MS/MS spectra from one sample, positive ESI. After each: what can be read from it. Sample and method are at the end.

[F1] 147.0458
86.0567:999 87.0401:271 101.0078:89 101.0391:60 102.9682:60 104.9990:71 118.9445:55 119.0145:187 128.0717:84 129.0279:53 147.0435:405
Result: Mass differences fit C2H4 to 119.0145. Observed at 0.4 min.

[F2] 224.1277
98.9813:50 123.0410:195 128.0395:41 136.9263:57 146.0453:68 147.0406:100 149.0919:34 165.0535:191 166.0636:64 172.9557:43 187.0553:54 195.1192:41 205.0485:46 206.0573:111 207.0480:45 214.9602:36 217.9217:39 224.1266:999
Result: The ion is C12H18NO3+. A better scan would help confirm this. Observed at 0.4 min.

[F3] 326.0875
97.0242:46 113.0226:46[C5H5O3+] 122.0532:80 143.0894:63 149.0397:67 150.0520:880 151.0508:113 152.0526:52 156.0711:41 164.0641:52 215.9361:50 266.9673:76 283.0210:48 303.0144:46 306.1364:43 317.0867:56 319.9802:46 326.0883:999[C14H16NO8+ precursor]
Result: The ion is C14H16NO8+. Likely class: Organooxygen compounds. A better scan would help confirm this. Confidence 0.97. Observed at 0.5 min.

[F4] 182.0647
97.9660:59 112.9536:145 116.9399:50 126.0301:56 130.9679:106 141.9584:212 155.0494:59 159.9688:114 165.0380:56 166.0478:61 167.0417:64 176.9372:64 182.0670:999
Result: Best ion formula, uncertain: C5H12NO6+. May be an in-source fragment. Observed at 0.5 min.

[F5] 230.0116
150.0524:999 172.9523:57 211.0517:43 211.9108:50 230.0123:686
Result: Best ion formula, uncertain: C8H8NO5S+. A better scan would help confirm this. Observed at 0.6 min.

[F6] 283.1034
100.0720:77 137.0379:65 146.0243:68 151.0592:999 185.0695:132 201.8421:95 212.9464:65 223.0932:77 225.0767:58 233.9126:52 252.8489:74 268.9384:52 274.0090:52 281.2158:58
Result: The ion is C11H15N4O5+. A better scan would help confirm this. Confidence 0.92. Observed at 0.6 min.

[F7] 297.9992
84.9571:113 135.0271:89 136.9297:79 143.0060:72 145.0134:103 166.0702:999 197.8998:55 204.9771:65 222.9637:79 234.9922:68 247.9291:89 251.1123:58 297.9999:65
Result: Best ion formula, uncertain: C9H9NNaO7S+. Another ion of the same compound would help confirm this. Much of the strong signal is not assigned to this ion. Observed at 0.7 min.

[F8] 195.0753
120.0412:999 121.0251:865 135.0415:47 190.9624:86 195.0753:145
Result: The ion is C9H11N2O3+. A better scan would help confirm this. Much of the strong signal is not assigned to this ion. Observed at 1.0 min.

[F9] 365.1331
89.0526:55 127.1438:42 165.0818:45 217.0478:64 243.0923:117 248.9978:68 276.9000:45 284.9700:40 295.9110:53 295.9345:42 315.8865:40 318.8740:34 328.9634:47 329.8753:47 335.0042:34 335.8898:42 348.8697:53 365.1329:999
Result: The ion is C20H22NaO5+. Another ion of the same compound would help confirm this. Observed at 1.5 min.

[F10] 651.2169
202.0446:90 337.1078:999 338.1091:480 355.9870:74 375.9149:77 387.8609:74 397.0692:61 418.1129:126 424.0396:97 488.0844:71 531.2392:68[C32H35O7+] 532.9827:119 550.9995:110 551.5545:61 556.5258:64 585.9965:64 614.0594:61 621.4720:106
Result: The ion is C36H36NaO10+. A better scan would help confirm this. Confidence 0.93. Observed at 2.0 min.

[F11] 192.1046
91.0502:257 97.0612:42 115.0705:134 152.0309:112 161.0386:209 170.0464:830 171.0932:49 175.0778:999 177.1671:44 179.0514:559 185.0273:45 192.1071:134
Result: Best ion formula, uncertain: C8H18NO2S+. Much of the strong signal is not assigned to this ion. Observed at 2.2 min.

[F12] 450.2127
133.0629:9[C9H9O+] 164.9270:11 174.0602:9 175.0421:8 182.0115:8 184.0230:8[C7H6NO5+] 184.0371:9[C11H6NO2+] 199.1128:23[C14H15O+] 201.1274:26[C14H17O+] 215.1023:11 257.1783:16 258.1953:9 274.1804:116[C17H24NO2+] 275.1842:27 351.9662:8 410.0665:10 433.2085:15 450.2127:999[C23H32NO8+ precursor]
Result: C23H32NO8+; most likely C23H31NO8 as [M+H]+. No structure assigned. A better scan would help confirm this. Confidence 0.77. Observed at 2.2 min.
Candidates for C23H31NO8 [M+H]+, with the chance of each: 0.08 C[N+]1([O-])CCC23CCCCC2C1Cc1ccc(OC2OC(C(=O)O)C(O)C(O)C2O)cc13 (in silico); 0.08 CN1CCC23CCCCC2C1C(O)c1ccc(OC2OC(C(=O)O)C(O)C(O)C2O)cc13; 0.84 something else

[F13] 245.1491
98.9816:69 99.0753:126 101.0676:75 102.0509:71 116.0889:62 116.1041:173 129.0615:186 130.0483:999[C5H8NO3+] 132.0533:62 147.0750:525[C5H11N2O3+ loss of C6H10O] 148.0785:69 157.0535:53 182.1190:60 203.0255:60 224.0601:55 227.1377:190[C11H19N2O3+ loss of H2O] 228.1273:71 245.1517:379
Result: [M+H]+ of C11H20N2O4; probably hexanoylglutamine, CCCCCC(=O)NC(CCC(N)=O)C(=O)O or a near isomer. Likely class: Carboxylic acids and derivatives. Confidence 0.75. Observed at 2.4 min.
Candidates for C11H20N2O4 [M+H]+, with the chance of each: 0.34 hexanoylglutamine, CCCCCC(=O)NC(CCC(N)=O)C(=O)O; 0.07 isocaproylglutamine, CC(C)CCC(=O)NC(CCC(N)=O)C(=O)O; 0.59 something else

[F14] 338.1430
101.0527:99 201.1236:117 212.9384:90 258.1859:999[C17H24NO+ loss of SO3] 258.3199:85 259.0333:130 259.0841:126 259.1887:157 270.9834:126 271.9662:112 284.8900:99 289.0172:99 306.9490:122 308.9892:85 315.9718:90 322.2446:90 334.9321:103 338.1415:891[C17H24NO4S+ precursor]
Result: C17H24NO4S+; most likely C17H23NO4S as [M+H]+. No structure assigned. A better scan would help confirm this. Confidence 0.89. Observed at 2.4 min.
Candidates for C17H23NO4S [M+H]+, with the chance of each: 0.13 CN1CCC23CCCCC2C1Cc1ccc(OS(=O)(=O)O)cc13 (in silico); 0.87 something else

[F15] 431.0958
87.0388:48 133.0866:59 145.0488:57[C6H9O4+] 147.0659:69[C6H11O4+] 199.0752:89[C13H11O2+] 222.0449:75 232.9988:44 248.9891:46[C7H5O10+] 255.0656:999[C15H11O4+] 256.0719:170 258.0724:61 280.8364:77 319.0189:52 326.8302:65 359.0779:57[C18H15O8+ loss of C3H4O2] 415.2580:48 420.0137:59 431.0964:210[C21H19O10+ precursor]
Result: C21H19O10+; most likely C21H18O10 as [M+H]+. No structure assigned. Likely class: Isoflavonoids. A better scan would help confirm this. Confidence 0.79. Observed at 2.5 min.
Candidates for C21H18O10 [M+H]+, with the chance of each: 0.39 daidzein-7-o-glucuronide, O=C(O)C1OC(Oc2ccc3c(=O)c(-c4ccc(O)cc4)coc3c2)C(O)C(O)C1O; 0.05 Daidzein 4'-O-glucuronide, O=C(O)C1OC(Oc2ccc(-c3coc4cc(O)ccc4c3=O)cc2)C(O)C(O)C1O; 0.56 something else

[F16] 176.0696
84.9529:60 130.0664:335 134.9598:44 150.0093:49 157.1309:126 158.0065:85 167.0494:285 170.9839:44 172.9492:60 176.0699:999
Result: The ion is C10H10NO2+. A better scan would help confirm this. Observed at 2.5 min.

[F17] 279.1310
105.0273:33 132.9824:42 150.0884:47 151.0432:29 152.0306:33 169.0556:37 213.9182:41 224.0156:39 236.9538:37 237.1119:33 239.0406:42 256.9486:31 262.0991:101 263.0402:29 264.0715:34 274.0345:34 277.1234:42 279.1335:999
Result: Best ion formula, uncertain: C12H20N2NaO4+. Another ion of the same compound would help confirm this. Observed at 2.6 min.

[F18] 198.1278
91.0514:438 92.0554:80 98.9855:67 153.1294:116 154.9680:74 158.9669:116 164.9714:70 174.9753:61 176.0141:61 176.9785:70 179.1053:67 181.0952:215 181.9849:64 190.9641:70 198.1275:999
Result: Best ion formula, uncertain: C14H16N+. Observed at 2.6 min.

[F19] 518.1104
203.0378:32 297.0576:35 324.0693:412[C18H12ClFN3+] 325.0719:126 326.0644:97 342.0821:141 343.0794:40 344.0760:51 518.1119:999[C24H22ClFN3O7+ precursor]
Result: Tentatively 1-hydroxymidazolam beta-glucuronide, O=C(O)C1OC(OCc2ncc3n2-c2ccc(Cl)cc2C(c2ccccc2F)=NC3)C(O)C(O)C1O or a related isomer (C24H21ClFN3O7, [M+H]+). Likely class: Benzodiazepines. Confidence 0.66. Observed at 2.8 min.
Candidates for C24H21ClFN3O7 [M+H]+, with the chance of each: 0.66 1-hydroxymidazolam beta-glucuronide, O=C(O)C1OC(OCc2ncc3n2-c2ccc(Cl)cc2C(c2ccccc2F)=NC3)C(O)C(O)C1O; 0.05 4-hydroxymidazolam beta-glucuronide, Cc1ncc2n1-c1ccc(Cl)cc1C(c1ccccc1F)=NC2OC1OC(C(=O)O)C(O)C(O)C1O; 0.29 something else

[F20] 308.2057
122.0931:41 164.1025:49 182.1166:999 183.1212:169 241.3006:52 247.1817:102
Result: Best ion formula, uncertain: C17H27N2O3+. The selected precursor is its M+1 isotope peak. Confidence 0.62. Observed at 3.2 min.

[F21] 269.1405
150.9945:77 157.0987:107 164.9158:47 173.1096:83 181.0139:63 182.0828:77 197.0078:74 208.9740:52 209.1157:999[C12H17O3+ loss of C2H4O2] 251.1292:165[C14H19O4+ loss of H2O] 251.9359:44 252.1652:77 263.0530:61
Result: Best ion formula, uncertain: C14H21O5+. Another ion of the same compound would help confirm this. Confidence 0.75. Observed at 3.4 min.

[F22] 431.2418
80.9404:36 123.0705:41 131.0791:42 147.1089:35 162.1334:41 173.1303:36[C13H17+] 194.9034:36 255.2091:400[C19H27+] 256.2194:65 273.0963:53 276.8633:36 337.7888:36 365.1151:42 367.9862:42 374.7992:36 387.8393:42 412.2774:48 431.2441:999[C25H35O6+ precursor]
Result: The ion is C25H35O6+. Likely class: Steroids and steroid derivatives. A better scan would help confirm this. Confidence 0.96. Observed at 3.4 min.
Candidates for C25H38O8 [M+H-2H2O]+, with the chance of each: 0.30 Androsterone glucuronide, CC12CCC3C(CCC4CC(OC5OC(C(=O)O)C(O)C(O)C5O)CCC43C)C1CCC2=O; 0.70 something else

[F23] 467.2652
141.0081:101 147.1012:84[C7H15O3+] 150.9384:61 177.0297:67 185.1394:64 199.1440:78 215.1748:84 255.2104:928[C19H27+] 256.2129:186 272.9899:71 273.2227:999[C19H29O+] 291.2290:159[C19H31O2+] 346.8966:74 383.2661:84 388.1530:78 427.2072:84 442.4816:71 447.3151:84
Result: Tentatively Androsterone glucuronide, CC12CCC3C(CCC4CC(OC5OC(C(=O)O)C(O)C(O)C5O)CCC43C)C1CCC2=O or a related isomer (C25H38O8, [M+H]+). Another ion of the same compound would help confirm this. Confidence 0.53. Observed at 3.5 min.

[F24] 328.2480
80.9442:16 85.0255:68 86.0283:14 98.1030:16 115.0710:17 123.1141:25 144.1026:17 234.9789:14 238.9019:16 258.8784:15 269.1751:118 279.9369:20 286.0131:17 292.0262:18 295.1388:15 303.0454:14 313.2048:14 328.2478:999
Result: A weak lead: CAR 11:1, C18H33NO4, [M+H]+. Observed at 3.5 min.

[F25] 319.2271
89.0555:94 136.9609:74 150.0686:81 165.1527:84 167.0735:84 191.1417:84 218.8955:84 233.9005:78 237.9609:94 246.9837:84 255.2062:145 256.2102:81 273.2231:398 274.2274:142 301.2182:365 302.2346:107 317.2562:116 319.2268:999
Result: The ion is C20H31O3+. Observed at 3.6 min.

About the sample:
Species: Homo sapiens
Acquired on: maXis
Sample: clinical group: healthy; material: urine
Data set: DrugMetabolism
Tags: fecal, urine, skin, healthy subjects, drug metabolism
